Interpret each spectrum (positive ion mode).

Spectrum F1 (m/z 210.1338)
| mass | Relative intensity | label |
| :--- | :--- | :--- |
| 195.1208 | 2617 |  |
| 193.1124 | 958 |  |
| 193.1030 | 674 |  |
| 192.1089 | 1062 |  |
| 191.1759 | 1088 |  |
| 183.1058 | 1036 |  |
| 181.9243 | 1062 |  |
| 176.0931 | 933 |  |
| 175.1519 | 933 |  |
| 175.0968 | 10000 | C8H15O4+ |
| 165.0618 | 725 |  |
| 157.0717 | 1010 |  |
| 151.0956 | 1062 | C6H15O4+ |
| 149.0647 | 855 |  |
| 136.9559 | 881 |  |
| 131.0664 | 699 |  |
| 123.1518 | 725 |  |
| 123.0317 | 518 |  |
| 123.0199 | 518 |  |
| 117.0763 | 803 |  |
| 113.0363 | 1166 |  |
| 107.0705 | 881 | C4H11O3+ |
| 99.0786 | 699 |  |
| 97.0649 | 855 | C6H9O+ |
| 89.0563 | 1036 |  |
| 87.0449 | 5259 | C4H7O2+ |
Call: Likely formula C8H16O5 ([M+NH4]+, ion C8H20NO5+). This scan alone may not settle the call. Confidence 0.90. It comes off at 2.4 min.
Chance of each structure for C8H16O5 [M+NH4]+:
  2-(2-hydroxyethoxy)ethyl 4-hydroxybutanoate, O=C(CCCO)OCCOCCO: 0.16
  CC(O)CC(=O)OCCOCCO (in silico): 0.05
  something else: 0.79

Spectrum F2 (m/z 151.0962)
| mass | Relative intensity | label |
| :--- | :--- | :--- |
| 151.0946 | 3457 | precursor |
| 145.0092 | 494 |  |
| 142.9606 | 300 |  |
| 140.0408 | 741 |  |
| 140.0093 | 617 |  |
| 133.0838 | 1447 |  |
| 131.9748 | 494 |  |
| 122.0182 | 353 |  |
| 118.0441 | 547 |  |
| 105.0729 | 652 |  |
| 105.0328 | 688 |  |
| 99.0829 | 406 |  |
| 89.0591 | 10000 | C4H9O2+ |
| 88.0475 | 1746 |  |
| 87.0434 | 617 | C4H7O2+ |
Call: Likely formula C6H14O4 ([M+H]+, ion C6H15O4+). Confidence 0.89. It comes off at 2.6 min.
Chance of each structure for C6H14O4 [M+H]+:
  Triethylene glycol, OCCOCCOCCO: 0.39
  something else: 0.61

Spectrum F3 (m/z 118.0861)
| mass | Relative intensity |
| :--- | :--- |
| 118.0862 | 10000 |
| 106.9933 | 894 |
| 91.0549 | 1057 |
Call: Best ion formula, uncertain: C5H12NO2+. This scan alone may not settle the call. It comes off at 2.5 min.

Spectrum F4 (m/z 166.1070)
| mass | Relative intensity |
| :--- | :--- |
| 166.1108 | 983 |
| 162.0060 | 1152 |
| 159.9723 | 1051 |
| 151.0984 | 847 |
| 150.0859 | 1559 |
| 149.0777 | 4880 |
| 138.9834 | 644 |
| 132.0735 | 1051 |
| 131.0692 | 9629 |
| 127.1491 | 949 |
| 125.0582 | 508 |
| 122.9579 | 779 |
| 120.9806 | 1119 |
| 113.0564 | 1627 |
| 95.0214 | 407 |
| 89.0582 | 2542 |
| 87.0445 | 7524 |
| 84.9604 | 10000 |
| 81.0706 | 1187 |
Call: Best ion formula, uncertain: C6H16NO4+. This scan alone may not settle the call. It comes off at 2.3 min.

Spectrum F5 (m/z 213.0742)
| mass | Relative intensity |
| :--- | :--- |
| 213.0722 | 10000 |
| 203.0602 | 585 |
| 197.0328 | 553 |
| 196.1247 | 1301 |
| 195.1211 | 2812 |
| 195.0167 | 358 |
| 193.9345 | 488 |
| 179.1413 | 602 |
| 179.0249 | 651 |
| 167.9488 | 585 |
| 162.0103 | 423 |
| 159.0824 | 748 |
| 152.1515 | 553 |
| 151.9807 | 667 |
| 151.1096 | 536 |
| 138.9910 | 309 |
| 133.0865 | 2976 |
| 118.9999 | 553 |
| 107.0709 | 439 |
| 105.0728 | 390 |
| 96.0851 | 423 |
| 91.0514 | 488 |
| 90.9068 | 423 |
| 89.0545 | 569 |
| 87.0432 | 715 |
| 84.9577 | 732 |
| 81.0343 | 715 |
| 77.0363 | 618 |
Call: Small ions: 133.0865 C6H13O3+, 107.0709 C4H11O3+, 87.0432 C4H7O2+. Commonly read as 133.0865 (polyethylene glycol unit), though other structures fit. It comes off at 2.5 min.

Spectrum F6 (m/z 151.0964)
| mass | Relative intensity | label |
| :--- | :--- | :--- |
| 151.0951 | 3806 | precursor |
| 133.0867 | 493 | C6H13O3+ |
| 129.9986 | 586 |  |
| 122.0167 | 524 |  |
| 117.0219 | 570 |  |
| 116.9643 | 493 |  |
| 110.9711 | 601 |  |
| 107.0671 | 385 |  |
| 90.9807 | 555 |  |
| 90.0657 | 555 |  |
| 89.0597 | 10000 | C4H9O2+ |
| 89.0356 | 832 |  |
| 88.0477 | 1017 |  |
Call: Tentatively Triethylene glycol, OCCOCCOCCO (C6H14O4, [M+H]+). Likely class: Organooxygen compounds. This scan alone may not settle the call. Confidence 0.69. It comes off at 2.6 min.
Chance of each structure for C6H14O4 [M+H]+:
  Triethylene glycol, OCCOCCOCCO: 0.69
  something else: 0.31

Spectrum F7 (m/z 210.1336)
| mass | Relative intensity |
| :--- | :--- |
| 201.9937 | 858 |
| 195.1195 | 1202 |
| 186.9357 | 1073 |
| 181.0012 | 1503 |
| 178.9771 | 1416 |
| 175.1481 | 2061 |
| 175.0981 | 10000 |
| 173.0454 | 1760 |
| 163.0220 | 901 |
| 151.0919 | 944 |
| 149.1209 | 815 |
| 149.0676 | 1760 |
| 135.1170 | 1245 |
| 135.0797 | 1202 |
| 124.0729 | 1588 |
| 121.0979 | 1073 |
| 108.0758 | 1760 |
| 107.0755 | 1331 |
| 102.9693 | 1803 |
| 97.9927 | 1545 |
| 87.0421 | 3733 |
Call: Ion formula C8H20NO5+; adduct and structure open. This scan alone may not settle the call. Some main peaks are unassigned, so the spectrum may be mixed. It comes off at 2.6 min.

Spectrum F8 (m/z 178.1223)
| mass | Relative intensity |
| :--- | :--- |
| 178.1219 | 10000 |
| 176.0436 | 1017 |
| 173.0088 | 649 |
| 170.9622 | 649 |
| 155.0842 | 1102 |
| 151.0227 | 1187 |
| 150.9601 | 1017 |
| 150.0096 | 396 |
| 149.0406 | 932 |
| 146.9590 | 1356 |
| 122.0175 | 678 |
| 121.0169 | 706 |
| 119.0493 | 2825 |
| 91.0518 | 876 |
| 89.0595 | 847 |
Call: Best ion formula, uncertain: C11H16NO+. It comes off at 2.3 min.

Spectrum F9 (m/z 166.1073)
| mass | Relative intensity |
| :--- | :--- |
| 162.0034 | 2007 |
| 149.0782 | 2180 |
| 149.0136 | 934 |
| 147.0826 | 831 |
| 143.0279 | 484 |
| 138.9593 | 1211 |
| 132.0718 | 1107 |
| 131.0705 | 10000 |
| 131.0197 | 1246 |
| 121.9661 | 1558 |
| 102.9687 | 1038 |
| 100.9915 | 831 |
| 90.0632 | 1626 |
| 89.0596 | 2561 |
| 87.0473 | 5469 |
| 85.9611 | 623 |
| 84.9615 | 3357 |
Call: Best ion formula, uncertain: C6H16NO4+. This scan alone may not settle the call. It comes off at 2.4 min.

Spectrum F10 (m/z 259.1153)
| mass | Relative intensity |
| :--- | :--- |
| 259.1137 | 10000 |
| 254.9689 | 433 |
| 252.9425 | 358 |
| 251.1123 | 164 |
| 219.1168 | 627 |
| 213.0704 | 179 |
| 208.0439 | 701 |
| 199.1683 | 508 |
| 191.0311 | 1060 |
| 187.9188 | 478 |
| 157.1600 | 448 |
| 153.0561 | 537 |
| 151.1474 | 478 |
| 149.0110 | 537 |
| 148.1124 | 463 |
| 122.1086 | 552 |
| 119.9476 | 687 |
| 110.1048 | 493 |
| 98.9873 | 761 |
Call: Unassigned. It comes off at 2.5 min.

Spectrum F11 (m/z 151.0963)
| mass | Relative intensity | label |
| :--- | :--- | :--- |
| 151.0940 | 2856 |  |
| 146.0317 | 1343 |  |
| 145.0033 | 629 |  |
| 133.0875 | 943 |  |
| 122.0167 | 771 |  |
| 117.0141 | 886 |  |
| 116.9684 | 1486 |  |
| 99.0043 | 829 |  |
| 95.0866 | 1115 |  |
| 95.0712 | 800 |  |
| 90.0622 | 743 |  |
| 89.0601 | 10000 | C4H9O2+ |
Call: Likely formula C6H14O4 ([M+H]+, ion C6H15O4+). This scan alone may not settle the call. Confidence 0.83. It comes off at 2.6 min.
Chance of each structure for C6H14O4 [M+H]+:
  Triethylene glycol, OCCOCCOCCO: 0.35
  something else: 0.65

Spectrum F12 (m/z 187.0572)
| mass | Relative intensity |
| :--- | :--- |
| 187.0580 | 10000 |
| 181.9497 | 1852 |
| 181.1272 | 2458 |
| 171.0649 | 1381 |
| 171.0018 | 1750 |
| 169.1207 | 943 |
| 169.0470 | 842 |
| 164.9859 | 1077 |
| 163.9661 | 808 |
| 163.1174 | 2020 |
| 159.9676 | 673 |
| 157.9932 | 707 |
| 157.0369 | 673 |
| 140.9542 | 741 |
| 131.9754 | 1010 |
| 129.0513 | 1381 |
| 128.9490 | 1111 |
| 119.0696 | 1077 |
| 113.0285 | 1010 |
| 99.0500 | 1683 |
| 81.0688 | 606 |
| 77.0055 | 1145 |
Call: Mass differences fit H2O to 169.0470. Small ions: 119.0696 C5H11O3+. It comes off at 2.5 min.

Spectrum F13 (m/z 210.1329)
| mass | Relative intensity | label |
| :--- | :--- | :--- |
| 204.0201 | 381 |  |
| 195.1159 | 1000 |  |
| 193.1472 | 714 |  |
| 193.1085 | 1453 |  |
| 187.1275 | 262 |  |
| 186.1097 | 738 |  |
| 181.0370 | 595 |  |
| 175.0960 | 10000 | C8H15O4+ |
| 172.1420 | 357 |  |
| 165.1068 | 1071 |  |
| 161.0736 | 881 |  |
| 151.0712 | 547 |  |
| 149.0595 | 1000 |  |
| 145.9908 | 1024 |  |
| 131.0677 | 1238 |  |
| 123.0830 | 357 |  |
| 113.0370 | 905 |  |
| 109.1008 | 809 |  |
| 107.0683 | 1571 |  |
| 103.0715 | 905 |  |
| 88.0483 | 690 |  |
| 87.0431 | 2024 | C4H7O2+ |
| 86.0967 | 619 | C5H12N+ |
Call: Best ion formula, uncertain: C8H20NO5+. Confidence 0.79. It comes off at 2.6 min.

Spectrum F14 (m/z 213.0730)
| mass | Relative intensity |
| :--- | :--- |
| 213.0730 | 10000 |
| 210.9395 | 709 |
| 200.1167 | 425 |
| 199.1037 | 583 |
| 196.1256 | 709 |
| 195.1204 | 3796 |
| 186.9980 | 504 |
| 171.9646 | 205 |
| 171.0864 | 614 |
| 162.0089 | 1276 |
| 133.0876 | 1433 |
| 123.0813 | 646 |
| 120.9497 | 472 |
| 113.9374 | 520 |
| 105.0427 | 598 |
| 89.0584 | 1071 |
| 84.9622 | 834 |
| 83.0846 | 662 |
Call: Small ions: 83.0846 C6H11+. It comes off at 2.3 min.

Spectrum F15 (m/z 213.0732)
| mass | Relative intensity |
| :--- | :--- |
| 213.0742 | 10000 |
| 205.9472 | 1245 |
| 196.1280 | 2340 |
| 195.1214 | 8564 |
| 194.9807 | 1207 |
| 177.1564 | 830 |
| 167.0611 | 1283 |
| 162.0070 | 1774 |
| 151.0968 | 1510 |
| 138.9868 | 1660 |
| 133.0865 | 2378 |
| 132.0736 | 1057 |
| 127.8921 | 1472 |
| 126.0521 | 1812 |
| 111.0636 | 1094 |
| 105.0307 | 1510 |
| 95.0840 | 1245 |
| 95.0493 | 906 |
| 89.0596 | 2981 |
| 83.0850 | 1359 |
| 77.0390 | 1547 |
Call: Small ions: 133.0865 C6H13O3+, 89.0596 C4H9O2+, 83.0850 C6H11+, 77.0390 C6H5+. Commonly read as 133.0865 (polyethylene glycol unit), 89.0596 (polyethylene glycol unit), though other structures fit. It comes off at 2.4 min.

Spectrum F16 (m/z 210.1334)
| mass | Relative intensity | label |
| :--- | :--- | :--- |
| 201.0493 | 985 |  |
| 199.0576 | 1277 |  |
| 195.2282 | 730 |  |
| 195.1180 | 3613 |  |
| 193.1088 | 4197 |  |
| 185.0558 | 1277 |  |
| 181.0290 | 876 |  |
| 176.1050 | 2627 |  |
| 175.0966 | 10000 | C8H15O4+ |
| 150.9718 | 1022 |  |
| 133.0852 | 1423 | C6H13O3+ |
| 131.0746 | 1387 |  |
| 105.0684 | 584 |  |
| 104.0454 | 402 |  |
| 100.0457 | 1350 |  |
| 97.9935 | 1022 |  |
| 95.0083 | 1825 |  |
| 87.0447 | 3213 | C4H7O2+ |
Call: Best ion formula, uncertain: C8H20NO5+. Confidence 0.73. It comes off at 2.6 min.

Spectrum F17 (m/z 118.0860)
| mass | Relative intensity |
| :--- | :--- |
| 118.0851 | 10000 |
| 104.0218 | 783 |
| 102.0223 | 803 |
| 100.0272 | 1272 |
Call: Best ion formula, uncertain: C5H12NO2+. It comes off at 2.5 min.

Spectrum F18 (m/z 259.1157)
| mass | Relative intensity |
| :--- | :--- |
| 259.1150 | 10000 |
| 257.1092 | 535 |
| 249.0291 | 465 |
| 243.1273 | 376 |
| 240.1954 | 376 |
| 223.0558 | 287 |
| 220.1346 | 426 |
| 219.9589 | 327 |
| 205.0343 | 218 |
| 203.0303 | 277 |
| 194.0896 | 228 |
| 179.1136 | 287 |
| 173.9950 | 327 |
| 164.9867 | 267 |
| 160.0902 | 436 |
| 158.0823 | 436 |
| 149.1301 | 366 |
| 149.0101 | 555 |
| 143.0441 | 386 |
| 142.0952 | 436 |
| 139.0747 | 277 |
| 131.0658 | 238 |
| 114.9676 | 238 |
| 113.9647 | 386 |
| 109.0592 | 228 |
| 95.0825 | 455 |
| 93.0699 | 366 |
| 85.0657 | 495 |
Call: Small ions: 93.0699 C7H9+, 85.0657 C5H9O+. It comes off at 2.5 min.

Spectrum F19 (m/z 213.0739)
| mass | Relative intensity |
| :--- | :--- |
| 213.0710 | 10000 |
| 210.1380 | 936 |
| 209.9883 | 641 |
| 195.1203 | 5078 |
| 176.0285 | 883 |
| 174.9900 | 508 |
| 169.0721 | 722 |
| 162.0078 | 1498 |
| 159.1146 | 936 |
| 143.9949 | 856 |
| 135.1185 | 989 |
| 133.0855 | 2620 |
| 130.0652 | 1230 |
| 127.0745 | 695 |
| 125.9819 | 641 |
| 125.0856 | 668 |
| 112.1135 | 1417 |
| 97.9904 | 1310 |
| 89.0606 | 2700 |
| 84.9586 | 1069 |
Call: Mass differences fit C3H2O3 to 127.0745. Small ions: 89.0606 C4H9O2+. Commonly read as 89.0606 (polyethylene glycol unit), though other structures fit. It comes off at 2.4 min.

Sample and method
MS platform: maXis
Run type: blank
Dataset: AMG 500 09202016
Tags: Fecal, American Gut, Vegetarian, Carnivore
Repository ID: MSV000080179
